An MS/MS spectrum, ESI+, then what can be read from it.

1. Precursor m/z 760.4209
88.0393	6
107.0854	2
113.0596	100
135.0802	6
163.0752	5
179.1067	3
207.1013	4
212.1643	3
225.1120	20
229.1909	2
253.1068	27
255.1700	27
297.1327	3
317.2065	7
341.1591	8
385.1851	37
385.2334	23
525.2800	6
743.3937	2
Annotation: By mass alone: 135.0802 C9H11O+, 113.0596 C6H9O2+, 88.0393 C3H6NO2+. No formula scored well. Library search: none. RT = 302 s

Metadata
Organism or sample type: Homo sapiens
Mass spectrometer: Q Exactive
Extract: methanol-water (1:1)
Method: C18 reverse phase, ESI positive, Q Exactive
Clinical group: no disease reported
Material: tooth powder
Study: phase2 1000 teeth
Repository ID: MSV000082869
